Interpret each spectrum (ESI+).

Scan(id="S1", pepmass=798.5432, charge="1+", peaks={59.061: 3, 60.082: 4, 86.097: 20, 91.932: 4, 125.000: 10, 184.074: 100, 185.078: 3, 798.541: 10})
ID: Tentatively the lipid PC 34:1 (C42H82NO8P, [M+K]+). This ion alone may not settle the call. Retention time: 10.2 min.

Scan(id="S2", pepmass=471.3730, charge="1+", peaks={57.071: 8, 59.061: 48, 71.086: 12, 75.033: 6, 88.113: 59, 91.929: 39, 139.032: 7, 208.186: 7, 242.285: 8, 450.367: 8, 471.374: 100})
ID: Ion formula probably C27H51O6+. This ion alone may not settle the call. Retention time: 9.9 min.

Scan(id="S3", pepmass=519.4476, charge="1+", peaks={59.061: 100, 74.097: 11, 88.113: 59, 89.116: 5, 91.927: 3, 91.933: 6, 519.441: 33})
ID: Low-mass fragments fit 88.113 C5H14N+, 74.097 C4H12N+, 59.061 C2H7N2+. Retention time: 10.0 min.

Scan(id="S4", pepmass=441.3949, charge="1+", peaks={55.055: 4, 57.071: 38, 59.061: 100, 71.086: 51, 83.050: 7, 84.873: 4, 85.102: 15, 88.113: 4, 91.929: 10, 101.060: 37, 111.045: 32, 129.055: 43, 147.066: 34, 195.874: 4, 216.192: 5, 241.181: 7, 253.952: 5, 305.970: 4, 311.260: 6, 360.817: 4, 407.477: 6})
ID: Ion C27H53O4+, likely [M+H]+ of C27H52O4; structure open. Retention time: 10.1 min.
Chance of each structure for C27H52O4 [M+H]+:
CCCCCCCCCCCCCOC(=O)CCCCC(=O)OCCCCCCCC (in silico), p=0.14
something else, p=0.86

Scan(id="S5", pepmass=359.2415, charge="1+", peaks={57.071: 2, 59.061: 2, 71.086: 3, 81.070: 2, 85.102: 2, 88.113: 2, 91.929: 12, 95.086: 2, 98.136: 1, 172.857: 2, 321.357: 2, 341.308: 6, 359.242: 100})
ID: Composition C17H36NaO6+; not identified further. This ion alone may not settle the call. Retention time: 10.3 min.

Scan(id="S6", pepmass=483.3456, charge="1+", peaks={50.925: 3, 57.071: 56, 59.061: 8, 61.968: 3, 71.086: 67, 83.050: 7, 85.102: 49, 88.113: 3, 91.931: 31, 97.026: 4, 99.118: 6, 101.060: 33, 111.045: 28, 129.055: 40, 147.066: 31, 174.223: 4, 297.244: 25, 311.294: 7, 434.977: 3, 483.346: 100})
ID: [M+Na]+ of C29H48O4; a weak lead is 2-O-(8-methylnonyl) 1-O-undecyl benzene-1,2-dicarboxylate, CCCCCCCCCCCOC(=O)c1ccccc1C(=O)OCCCCCCCC(C)C or something close to it. This ion alone may not settle the call. Retention time: 10.0 min.

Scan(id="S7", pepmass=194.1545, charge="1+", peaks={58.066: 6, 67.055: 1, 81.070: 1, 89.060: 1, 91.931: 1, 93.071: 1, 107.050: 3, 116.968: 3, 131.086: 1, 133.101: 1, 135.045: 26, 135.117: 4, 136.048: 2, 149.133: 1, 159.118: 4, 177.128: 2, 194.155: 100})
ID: Fragments: 159.118 C12H15+, 58.066 C3H8N+. Ion C12H20NO+, likely [M+H]+ of C12H19NO; structure open. Retention time: 10.1 min.

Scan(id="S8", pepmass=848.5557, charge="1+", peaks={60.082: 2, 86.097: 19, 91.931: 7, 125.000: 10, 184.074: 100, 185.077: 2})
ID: Likely the lipid PC 38:4 (C46H84NO8P, [M+K]+). This ion alone may not settle the call. Retention time: 10.0 min.

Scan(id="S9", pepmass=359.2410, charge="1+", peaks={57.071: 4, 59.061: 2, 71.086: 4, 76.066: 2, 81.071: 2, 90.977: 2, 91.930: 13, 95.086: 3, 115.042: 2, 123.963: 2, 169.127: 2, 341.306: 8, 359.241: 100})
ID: Composition C17H36NaO6+; not identified further. This ion alone may not settle the call. Retention time: 10.0 min.

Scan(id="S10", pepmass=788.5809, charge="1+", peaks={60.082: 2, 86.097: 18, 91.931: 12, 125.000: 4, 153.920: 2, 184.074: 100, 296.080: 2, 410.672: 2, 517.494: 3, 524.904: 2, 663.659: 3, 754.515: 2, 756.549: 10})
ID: Ion formula probably C43H83NO9P+. Retention time: 10.3 min.

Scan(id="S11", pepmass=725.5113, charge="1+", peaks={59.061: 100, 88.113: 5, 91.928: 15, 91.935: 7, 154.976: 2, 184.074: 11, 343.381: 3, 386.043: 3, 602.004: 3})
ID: Low-mass fragments fit 88.113 C5H14N+, 59.061 C2H7N2+. Retention time: 10.1 min.

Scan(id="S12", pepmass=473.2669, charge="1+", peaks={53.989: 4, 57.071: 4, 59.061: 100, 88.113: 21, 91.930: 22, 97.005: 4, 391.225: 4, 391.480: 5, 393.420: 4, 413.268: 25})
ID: Ranked ion formulas (unconfirmed): C26H37N2O6+ (71% of fragment height). Low-mass fragments fit 88.113 C5H14N+, 59.061 C2H7N2+. Retention time: 10.3 min.

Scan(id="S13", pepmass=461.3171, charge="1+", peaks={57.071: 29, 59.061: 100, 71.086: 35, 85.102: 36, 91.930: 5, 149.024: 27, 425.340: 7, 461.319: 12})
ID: Ranked ion formulas (unconfirmed): C22H45N4O4S+ (83% of fragment height). Low-mass fragments fit 85.102 C6H13+, 71.086 C5H11+, 59.061 C2H7N2+, 57.071 C4H9+. Retention time: 10.1 min.

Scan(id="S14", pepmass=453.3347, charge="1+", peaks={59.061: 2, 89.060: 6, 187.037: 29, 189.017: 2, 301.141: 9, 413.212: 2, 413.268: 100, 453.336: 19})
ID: Ion formula probably C28H46NaO3+. This ion alone may not settle the call. Much of the strong signal is not assigned to this ion. Retention time: 10.0 min.

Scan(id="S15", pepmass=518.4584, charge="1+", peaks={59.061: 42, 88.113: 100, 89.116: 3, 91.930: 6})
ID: Low-mass fragments fit 88.113 C5H14N+, 59.061 C2H7N2+. Retention time: 10.2 min.

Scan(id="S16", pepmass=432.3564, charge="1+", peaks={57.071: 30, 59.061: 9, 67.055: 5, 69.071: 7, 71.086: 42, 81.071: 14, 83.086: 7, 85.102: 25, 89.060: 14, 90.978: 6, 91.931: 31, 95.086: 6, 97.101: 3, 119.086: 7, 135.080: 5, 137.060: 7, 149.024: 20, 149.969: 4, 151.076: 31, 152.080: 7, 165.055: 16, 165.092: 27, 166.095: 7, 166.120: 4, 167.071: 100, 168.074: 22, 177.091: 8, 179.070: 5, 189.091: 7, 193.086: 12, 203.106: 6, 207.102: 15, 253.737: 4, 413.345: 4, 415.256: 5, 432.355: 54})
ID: Ion formula probably C28H47O3+. The selected precursor is its M+1 isotope peak. Retention time: 10.1 min.

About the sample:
Source: Homo sapiens
Acquired on: Q-Exactive
Preparation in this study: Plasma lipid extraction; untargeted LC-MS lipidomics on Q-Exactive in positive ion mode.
Material: plasma
Clinical group: normal control
Method: positive mode LC-MS, Q-Exactive
Data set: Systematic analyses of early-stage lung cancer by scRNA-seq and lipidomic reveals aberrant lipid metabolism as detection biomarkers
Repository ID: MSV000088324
